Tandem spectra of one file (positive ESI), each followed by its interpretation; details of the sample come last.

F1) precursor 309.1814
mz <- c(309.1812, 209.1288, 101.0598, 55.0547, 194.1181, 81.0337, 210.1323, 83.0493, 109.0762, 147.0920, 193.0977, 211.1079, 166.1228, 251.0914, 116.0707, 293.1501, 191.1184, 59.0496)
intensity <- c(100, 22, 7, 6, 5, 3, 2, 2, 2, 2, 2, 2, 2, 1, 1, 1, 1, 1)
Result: Tentative composition C16H25N2O4+. Retention time: 141 s.
Annotated peaks: 55.0547 C4H7+; 81.0337 C5H5O+; 83.0493 C5H7O+; 101.0598 C5H9O2+; 109.0762 C6H9N2+; 116.0707 C5H10NO2+; 147.0920 C9H11N2+; 166.1228 C10H16NO+; 191.1184 C11H15N2O+; 193.0977 C10H13N2O2+; 194.1181 C11H16NO2+; 209.1288 C11H17N2O2+; 211.1079 C10H15N2O3+ (C6H10O lost); 293.1501 C15H21N2O4+ (CH4 lost); 309.1812 precursor

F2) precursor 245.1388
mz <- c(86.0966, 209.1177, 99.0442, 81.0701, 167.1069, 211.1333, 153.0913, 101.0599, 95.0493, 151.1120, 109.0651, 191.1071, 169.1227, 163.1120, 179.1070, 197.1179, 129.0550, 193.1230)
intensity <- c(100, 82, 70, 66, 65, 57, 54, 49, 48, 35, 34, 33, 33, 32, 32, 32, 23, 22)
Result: Losses from the precursor: 2 H2O to 209.1177, 3 H2O to 191.1071. By mass alone: 169.1227 C10H17O2+, 151.1120 C10H15O+, 129.0550 C6H9O3+, 109.0651 C7H9O+, 101.0599 C5H9O2+, 99.0442 C5H7O2+, 95.0493 C6H7O+, 86.0966 C5H12N+, 81.0701 C6H9+. Commonly read as 86.0966 (leucine or isoleucine immonium), though other structures fit. Retention time: 142 s.

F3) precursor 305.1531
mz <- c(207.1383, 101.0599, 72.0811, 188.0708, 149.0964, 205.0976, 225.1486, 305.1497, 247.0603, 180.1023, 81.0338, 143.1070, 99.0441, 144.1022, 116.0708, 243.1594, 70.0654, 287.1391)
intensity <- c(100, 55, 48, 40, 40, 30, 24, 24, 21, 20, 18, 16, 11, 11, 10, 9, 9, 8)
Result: Ion C13H25N2O4S+, likely [M+H]+ of C13H24N2O4S; structure open. This scan alone may not settle the call. Retention time: 143 s.
Annotated peaks: 70.0654 C4H8N+; 72.0811 C4H10N+; 81.0338 C5H5O+; 99.0441 C5H7O2+; 101.0599 C5H9O2+; 116.0708 C5H10NO2+; 143.1070 C8H15O2+; 144.1022 C7H14NO2+; 149.0964 C10H13O+; 180.1023 C10H14NO2+; 205.0976 C11H13N2O2+; 207.1383 C13H19O2+ (H6N2O2S lost); 225.1486 C13H21O3+ (H4N2OS lost); 243.1594 C13H23O4+ (H2N2S lost)

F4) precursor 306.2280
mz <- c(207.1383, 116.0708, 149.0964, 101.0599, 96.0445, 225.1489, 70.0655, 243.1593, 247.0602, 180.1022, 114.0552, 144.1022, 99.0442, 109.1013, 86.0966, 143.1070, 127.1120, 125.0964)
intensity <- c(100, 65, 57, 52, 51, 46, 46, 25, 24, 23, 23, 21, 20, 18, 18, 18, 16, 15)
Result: Tentative composition C15H32NO5+. This scan alone may not settle the call. Retention time: 144 s.
Annotated peaks: 99.0442 C5H7O2+; 101.0599 C5H9O2+; 109.1013 C8H13+; 125.0964 C8H13O+; 127.1120 C8H15O+; 143.1070 C8H15O2+; 149.0964 C10H13O+; 207.1383 C13H19O2+ (C2H13NO3 lost); 225.1489 C13H21O3+ (C2H11NO2 lost); 243.1593 C13H23O4+ (C2H9NO lost)

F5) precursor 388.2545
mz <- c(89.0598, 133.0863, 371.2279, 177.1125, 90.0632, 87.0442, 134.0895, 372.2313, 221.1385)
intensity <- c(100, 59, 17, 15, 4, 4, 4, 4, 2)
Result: Likely Octaethylene glycol, OCCOCCOCCOCCOCCOCCOCCOCCO (C16H34O9, [M+NH4]+). Likely class: Organooxygen compounds. Retention time: 144 s.
Candidates for C16H34O9 [M+NH4]+, with the chance of each: Octaethylene glycol, OCCOCCOCCOCCOCCOCCOCCOCCO, p=0.90; not listed, p=0.10
Annotated peaks: 89.0598 C4H9O2+ (piece *CCOCCO); 133.0863 C6H13O3+ (piece *CCOCCOCCO); 177.1125 C8H17O4+ (piece *CCOCCOCCOCCO); 371.2279 C16H35O9+ (NH3 lost)

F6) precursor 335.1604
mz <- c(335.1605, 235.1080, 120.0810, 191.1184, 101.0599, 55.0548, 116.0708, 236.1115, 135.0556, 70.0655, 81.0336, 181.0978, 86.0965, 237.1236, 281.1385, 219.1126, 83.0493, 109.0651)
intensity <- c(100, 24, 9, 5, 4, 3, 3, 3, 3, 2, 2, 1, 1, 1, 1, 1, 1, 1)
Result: Tentative composition C17H23N2O5+. This scan alone may not settle the call. Retention time: 145 s.
Annotated peaks: 55.0548 C4H7+; 70.0655 C4H8N+; 81.0336 C5H5O+; 83.0493 C5H7O+; 86.0965 C5H12N+; 101.0599 C5H9O2+; 109.0651 C7H9O+; 116.0708 C5H10NO2+; 120.0810 C8H10N+; 135.0556 C7H7N2O+; 181.0978 C9H13N2O2+; 191.1184 C11H15N2O+; 219.1126 C12H15N2O2+; 235.1080 C12H15N2O3+; 237.1236 C12H17N2O3+ (C5H6O2 lost); 281.1385 C15H21O5+ (C2H2N2 lost); 335.1605 precursor

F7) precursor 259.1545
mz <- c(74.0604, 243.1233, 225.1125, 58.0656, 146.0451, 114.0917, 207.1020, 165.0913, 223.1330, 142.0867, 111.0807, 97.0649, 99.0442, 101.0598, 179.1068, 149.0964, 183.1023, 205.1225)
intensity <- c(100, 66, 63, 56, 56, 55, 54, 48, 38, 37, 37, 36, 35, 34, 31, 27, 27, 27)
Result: The ion is C13H23O5+. This scan alone may not settle the call. Retention time: 145 s.
Annotated peaks: 97.0649 C6H9O+; 99.0442 C5H7O2+; 101.0598 C5H9O2+; 111.0807 C7H11O+; 149.0964 C10H13O+; 165.0913 C10H13O2+ (C3H10O3 lost); 179.1068 C11H15O2+ (C2H8O3 lost); 183.1023 C10H15O3+ (C3H8O2 lost); 205.1225 C13H17O2+ (3 H2O lost); 207.1020 C12H15O3+ (CH8O2 lost); 223.1330 C13H19O3+ (2 H2O lost); 225.1125 C12H17O4+ (CH6O lost); 243.1233 C12H19O5+ (CH4 lost)

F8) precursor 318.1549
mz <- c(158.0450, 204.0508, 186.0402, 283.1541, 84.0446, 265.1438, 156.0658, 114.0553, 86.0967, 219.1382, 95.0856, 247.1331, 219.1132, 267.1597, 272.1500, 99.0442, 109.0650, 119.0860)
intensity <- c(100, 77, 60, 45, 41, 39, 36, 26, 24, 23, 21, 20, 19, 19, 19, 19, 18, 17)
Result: Tentative composition C14H24NO7+. Retention time: 146 s.
Annotated peaks: 84.0446 C4H6NO+; 86.0967 C5H12N+; 95.0856 C7H11+; 99.0442 C5H7O2+; 109.0650 C7H9O+; 114.0553 C5H8NO2+; 119.0860 C9H11+; 156.0658 C7H10NO3+; 158.0450 C6H8NO4+; 186.0402 C7H8NO5+; 204.0508 C7H10NO6+; 272.1500 C13H22NO5+ (CH2O2 lost)

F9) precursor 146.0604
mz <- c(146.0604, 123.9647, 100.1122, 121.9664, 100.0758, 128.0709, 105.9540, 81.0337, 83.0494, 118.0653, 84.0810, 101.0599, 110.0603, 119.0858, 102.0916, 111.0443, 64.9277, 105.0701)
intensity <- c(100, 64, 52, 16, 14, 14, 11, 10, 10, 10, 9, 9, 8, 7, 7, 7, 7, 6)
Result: Tentative composition C9H8NO+. Some main peaks are unassigned, so the spectrum may be mixed. Retention time: 146 s.

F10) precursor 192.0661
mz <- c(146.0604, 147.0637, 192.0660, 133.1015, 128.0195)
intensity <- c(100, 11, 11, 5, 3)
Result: Tentatively 5-hydroxyindole-3-acetic acid, O=C(O)Cc1c[nH]c2ccc(O)cc12 (C10H9NO3, [M+H]+). Retention time: 147 s.
Candidates for C10H9NO3 [M+H]+, with the chance of each: 5-hydroxyindole-3-acetic acid, O=C(O)Cc1c[nH]c2ccc(O)cc12, p=0.56; (2-oxo-2,3-dihydro-1H-indol-3-yl)acetic acid, O=C(O)CC1C(O)=Nc2ccccc21, p=0.07; not listed, p=0.37
Annotated peaks: 146.0604 C9H8NO+ (CH2O2 lost); 192.0660 precursor

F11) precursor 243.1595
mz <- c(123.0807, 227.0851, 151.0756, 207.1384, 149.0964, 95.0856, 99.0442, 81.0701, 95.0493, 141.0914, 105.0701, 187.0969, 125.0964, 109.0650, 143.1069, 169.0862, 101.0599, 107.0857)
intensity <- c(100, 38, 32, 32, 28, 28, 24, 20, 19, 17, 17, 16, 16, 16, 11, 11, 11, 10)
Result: Ion C13H23O4+, likely [M+H]+ of C13H22O4; structure open. Retention time: 147 s.
Annotated peaks: 81.0701 C6H9+; 95.0493 C6H7O+; 95.0856 C7H11+; 99.0442 C5H7O2+; 101.0599 C5H9O2+; 105.0701 C8H9+; 107.0857 C8H11+; 109.0650 C7H9O+; 123.0807 C8H11O+; 125.0964 C8H13O+; 141.0914 C8H13O2+; 143.1069 C8H15O2+; 149.0964 C10H13O+ (C3H10O3 lost); 169.0862 C9H13O3+ (C4H10O lost); 187.0969 C9H15O4+ (C4H8 lost); 207.1384 C13H19O2+ (2 H2O lost)

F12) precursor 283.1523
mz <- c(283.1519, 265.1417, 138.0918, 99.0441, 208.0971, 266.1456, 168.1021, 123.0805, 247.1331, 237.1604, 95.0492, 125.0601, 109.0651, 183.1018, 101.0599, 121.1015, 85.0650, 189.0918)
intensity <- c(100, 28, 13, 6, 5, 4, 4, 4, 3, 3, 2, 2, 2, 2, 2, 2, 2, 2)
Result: Tentative composition C13H24NaO5+. The call may need more than this one scan. Retention time: 147 s.
Annotated peaks: 85.0650 C5H9O+; 95.0492 C6H7O+; 99.0441 C5H7O2+; 101.0599 C5H9O2+; 109.0651 C7H9O+; 121.1015 C9H13+; 123.0805 C8H11O+; 125.0601 C7H9O2+; 183.1018 C10H15O3+; 265.1417 C13H22NaO4+ (H2O lost); 283.1519 precursor

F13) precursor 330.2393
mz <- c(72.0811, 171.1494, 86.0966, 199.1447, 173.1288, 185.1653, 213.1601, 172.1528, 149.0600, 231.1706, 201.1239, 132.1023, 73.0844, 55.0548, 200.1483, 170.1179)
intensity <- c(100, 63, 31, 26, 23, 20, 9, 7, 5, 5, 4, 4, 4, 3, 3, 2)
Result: Ion C16H32N3O4+, likely [M+H]+ of C16H31N3O4; structure open. Retention time: 148 s.
Candidates for C16H31N3O4 [M+H]+, with the chance of each: Val-Val-Leu, CC(C)CC(NC(=O)C(NC(=O)C(N)C(C)C)C(C)C)C(=O)O, p=0.29; Val-Val-Ile, CCC(C)C(NC(=O)C(NC(=O)C(N)C(C)C)C(C)C)C(=O)O, p=0.18; not listed, p=0.53
Annotated peaks: 72.0811 C4H10N+; 86.0966 C5H12N+; 132.1023 C6H14NO2+; 149.0600 C9H9O2+; 171.1494 C9H19N2O+; 173.1288 C8H17N2O2+; 185.1653 C10H21N2O+; 199.1447 C10H19N2O2+; 201.1239 C9H17N2O3+; 213.1601 C11H21N2O2+; 231.1706 C11H23N2O3+ (C5H9NO lost)

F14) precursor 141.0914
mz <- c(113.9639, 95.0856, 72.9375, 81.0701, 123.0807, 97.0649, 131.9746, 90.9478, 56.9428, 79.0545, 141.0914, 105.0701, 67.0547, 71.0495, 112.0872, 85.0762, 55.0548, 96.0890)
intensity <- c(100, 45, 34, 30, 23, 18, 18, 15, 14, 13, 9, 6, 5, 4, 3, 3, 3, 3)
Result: The ion is C8H13O2+. Some main peaks are unassigned, so the spectrum may be mixed. Retention time: 149 s.

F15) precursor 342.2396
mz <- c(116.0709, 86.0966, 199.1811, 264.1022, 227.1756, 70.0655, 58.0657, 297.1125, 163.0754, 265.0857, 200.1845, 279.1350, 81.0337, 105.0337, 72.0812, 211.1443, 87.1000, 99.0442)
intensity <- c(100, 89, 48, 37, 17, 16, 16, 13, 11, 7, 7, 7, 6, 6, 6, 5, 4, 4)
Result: [M+H]+ of C17H31N3O4; a weak lead is Leu-Ile-Pro, CCC(C)C(NC(=O)C(N)CC(C)C)C(=O)N1CCCC1C(=O)O or something close to it. Retention time: 150 s.
Candidates for C17H31N3O4 [M+H]+, with the chance of each: Ile-Ile-Pro, CCC(C)C(N)C(=O)NC(C(=O)N1CCCC1C(=O)O)C(C)CC, p=0.08; Ile-Leu-Pro, CCC(C)C(N)C(=O)NC(CC(C)C)C(=O)N1CCCC1C(=O)O, p=0.05; Leu-Ile-Pro, CCC(C)C(NC(=O)C(N)CC(C)C)C(=O)N1CCCC1C(=O)O, p=0.04; not listed, p=0.83
Annotated peaks: 58.0657 C3H8N+; 70.0655 C4H8N+; 72.0812 C4H10N+; 81.0337 C5H5O+; 86.0966 C5H12N+; 99.0442 C5H7O2+; 105.0337 C7H5O+; 116.0709 C5H10NO2+; 163.0754 C10H11O2+; 199.1811 C11H23N2O+; 211.1443 C11H19N2O2+; 227.1756 C12H23N2O2+

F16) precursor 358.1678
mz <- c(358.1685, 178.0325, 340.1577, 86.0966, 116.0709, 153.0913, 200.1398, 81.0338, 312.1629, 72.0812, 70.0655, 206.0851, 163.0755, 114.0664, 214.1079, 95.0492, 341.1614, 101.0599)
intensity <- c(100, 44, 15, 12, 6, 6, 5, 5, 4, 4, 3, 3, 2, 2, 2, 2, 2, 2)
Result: Losses from the precursor: H2O to 340.1577, CH2O2 to 312.1629. By mass alone: 116.0709 C5H10NO2+, 114.0664 C4H8N3O+, 101.0599 C5H9O2+, 95.0492 C6H7O+, 86.0966 C5H12N+, 81.0338 C5H5O+, 72.0812 C4H10N+, 70.0655 C4H8N+. Commonly read as 86.0966 (leucine or isoleucine immonium), though other structures fit. Candidate ion formulas, none certain: C17H28NO5S+ (78% of fragment height). Retention time: 151 s.

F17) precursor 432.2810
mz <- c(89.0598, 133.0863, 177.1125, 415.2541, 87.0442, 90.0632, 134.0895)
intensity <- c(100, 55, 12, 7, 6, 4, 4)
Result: Likely Nonaethylene glycol, OCCOCCOCCOCCOCCOCCOCCOCCOCCO (C18H38O10, [M+NH4]+). Retention time: 151 s.
Candidates for C18H38O10 [M+NH4]+, with the chance of each: Nonaethylene glycol, OCCOCCOCCOCCOCCOCCOCCOCCOCCO, p=0.88; not listed, p=0.12
Annotated peaks: 87.0442 C4H7O2+; 89.0598 C4H9O2+ (piece *CCOCCO); 133.0863 C6H13O3+ (piece *CCOCCOCCO); 177.1125 C8H17O4+ (piece *CCOCCOCCOCCO); 415.2541 C18H39O10+ (NH3 lost)

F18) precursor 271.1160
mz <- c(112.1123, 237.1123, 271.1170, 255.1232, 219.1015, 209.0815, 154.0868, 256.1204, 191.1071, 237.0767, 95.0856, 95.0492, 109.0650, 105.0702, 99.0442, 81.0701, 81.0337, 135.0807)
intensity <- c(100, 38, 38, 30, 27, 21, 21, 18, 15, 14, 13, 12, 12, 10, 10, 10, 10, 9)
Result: Tentative composition C11H20NaO6+. The call may need more than this one scan. Some main peaks are unassigned, so the spectrum may be mixed. Retention time: 152 s.

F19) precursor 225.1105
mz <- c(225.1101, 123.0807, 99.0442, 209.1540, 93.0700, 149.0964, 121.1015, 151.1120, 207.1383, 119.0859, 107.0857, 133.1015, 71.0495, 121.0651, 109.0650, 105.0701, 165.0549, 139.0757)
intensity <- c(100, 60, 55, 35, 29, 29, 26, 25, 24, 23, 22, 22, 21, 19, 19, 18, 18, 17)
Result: Tentative composition C10H18NaO4+. The call may need more than this one scan. Retention time: 153 s.
Annotated peaks: 71.0495 C4H7O+; 93.0700 C7H9+; 99.0442 C5H7O2+; 105.0701 C8H9+; 107.0857 C8H11+; 109.0650 C7H9O+; 119.0859 C9H11+; 121.0651 C8H9O+; 121.1015 C9H13+; 123.0807 C8H11O+; 133.1015 C10H13+ (H5NaO4 lost); 139.0757 C8H11O2+ (C2H7NaO2 lost); 149.0964 C10H13O+ (H5NaO3 lost); 151.1120 C10H15O+ (H3NaO3 lost); 225.1101 precursor

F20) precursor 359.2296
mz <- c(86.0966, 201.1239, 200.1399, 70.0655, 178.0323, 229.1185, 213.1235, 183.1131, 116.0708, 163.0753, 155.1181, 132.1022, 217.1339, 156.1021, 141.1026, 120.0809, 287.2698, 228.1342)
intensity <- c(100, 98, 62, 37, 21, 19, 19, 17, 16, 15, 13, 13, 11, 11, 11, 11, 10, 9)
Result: [M+H]+ of C16H30N4O5; a weak lead is Asn-Leu-Ile, CCC(C)C(NC(=O)C(CC(C)C)NC(=O)C(N)CC(N)=O)C(=O)O or something close to it. Retention time: 154 s.
Annotated peaks: 70.0655 C4H8N+; 86.0966 C5H12N+; 116.0708 C5H10NO2+; 120.0809 C8H10N+; 132.1022 C6H14NO2+; 141.1026 C7H13N2O+; 155.1181 C8H15N2O+; 156.1021 C8H14NO2+; 163.0753 C10H11O2+; 183.1131 C9H15N2O2+; 200.1399 C9H18N3O2+; 201.1239 C9H17N2O3+; 213.1235 C10H17N2O3+; 217.1339 C13H17N2O+; 228.1342 C10H18N3O3+; 229.1185 C10H17N2O4+

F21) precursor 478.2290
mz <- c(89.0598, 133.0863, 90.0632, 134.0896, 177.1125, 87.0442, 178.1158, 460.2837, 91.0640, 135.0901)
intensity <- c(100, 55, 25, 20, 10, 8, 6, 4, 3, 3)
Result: [M+NH4]+ of C21H32O11; a weak lead is CC(CCc1ccc(O)cc1)OC1OC(COC2OCC(O)(CO)C2O)C(O)C(O)C1O or something close to it. Retention time: 155 s.
Candidates for C21H32O11 [M+NH4]+, with the chance of each: CC(CCc1ccc(O)cc1)OC1OC(COC2OCC(O)(CO)C2O)C(O)C(O)C1O, p=0.21; not listed, p=0.79
Annotated peaks: 87.0442 C4H7O2+; 89.0598 C4H9O2+; 133.0863 C6H13O3+; 177.1125 C8H17O4+

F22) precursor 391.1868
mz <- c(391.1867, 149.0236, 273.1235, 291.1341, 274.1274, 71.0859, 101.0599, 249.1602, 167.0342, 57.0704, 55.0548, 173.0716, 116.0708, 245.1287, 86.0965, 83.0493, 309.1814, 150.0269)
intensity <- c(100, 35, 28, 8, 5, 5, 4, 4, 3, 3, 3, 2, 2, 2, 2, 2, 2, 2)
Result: Candidate ion formulas, none certain: C20H27N2O6+ (94% of fragment height). If C20H27N2O6+: fragments: 309.1814 C16H25N2O4+, 291.1341 C15H19N2O4+, 273.1235 C15H17N2O3+, 249.1602 C14H21N2O2+, 245.1287 C14H17N2O2+, 173.0716 C10H9N2O+, 167.0342 C8H7O4+, 149.0236 C8H5O3+, 116.0708 C5H10NO2+, 101.0599 C5H9O2+, 86.0965 C5H12N+, 83.0493 C5H7O+, 71.0859 C5H11+, 57.0704 C4H9+, 55.0548 C4H7+. Retention time: 155 s.

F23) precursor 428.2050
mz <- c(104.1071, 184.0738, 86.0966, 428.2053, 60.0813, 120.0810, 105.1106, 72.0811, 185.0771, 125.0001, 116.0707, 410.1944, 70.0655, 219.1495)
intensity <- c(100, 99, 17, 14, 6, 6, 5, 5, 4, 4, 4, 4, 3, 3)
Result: Likely the lipid LPC 9:1;O2 (C17H34NO9P, [M+H]+). Retention time: 156 s.
Annotated peaks: 60.0813 C3H10N+; 72.0811 C4H10N+; 86.0966 C5H12N+; 104.1071 C5H14NO+; 120.0810 C8H10N+; 125.0001 C2H6O4P+; 184.0738 C5H15NO4P+; 428.2053 precursor

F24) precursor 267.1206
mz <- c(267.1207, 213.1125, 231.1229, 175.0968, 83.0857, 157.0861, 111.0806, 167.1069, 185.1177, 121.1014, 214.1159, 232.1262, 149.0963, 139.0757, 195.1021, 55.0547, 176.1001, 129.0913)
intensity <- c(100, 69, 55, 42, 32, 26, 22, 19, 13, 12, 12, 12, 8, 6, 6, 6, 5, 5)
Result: Ion C12H20NaO5+, likely [M+Na]+ of C12H20O5; structure open. Retention time: 157 s.
Annotated peaks: 55.0547 C4H7+; 83.0857 C6H11+; 111.0806 C7H11O+; 121.1014 C9H13+; 129.0913 C7H13O2+; 139.0757 C8H11O2+; 149.0963 C10H13O+; 157.0861 C8H13O3+; 167.1069 C10H15O2+; 175.0968 C8H15O4+ (C4H5NaO lost); 185.1177 C10H17O3+ (C2H3NaO2 lost); 195.1021 C11H15O3+ (CH5NaO2 lost); 213.1125 C11H17O4+ (CH3NaO lost); 231.1229 C11H19O5+ (CHNa lost); 267.1207 precursor

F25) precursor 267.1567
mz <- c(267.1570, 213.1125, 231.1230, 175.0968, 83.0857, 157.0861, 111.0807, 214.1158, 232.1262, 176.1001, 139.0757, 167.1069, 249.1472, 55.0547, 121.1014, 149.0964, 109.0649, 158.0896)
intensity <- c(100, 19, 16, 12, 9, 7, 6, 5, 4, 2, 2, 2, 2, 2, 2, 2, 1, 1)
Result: Ion C13H24NaO4+, likely [M+Na]+ of C13H24O4; structure open. Retention time: 157 s.

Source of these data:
Sample origin: Homo sapiens
MS platform: Q Exactive
Study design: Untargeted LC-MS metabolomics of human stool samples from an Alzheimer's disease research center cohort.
Material: stool
Data set: U19 Stanford ADRC Samples
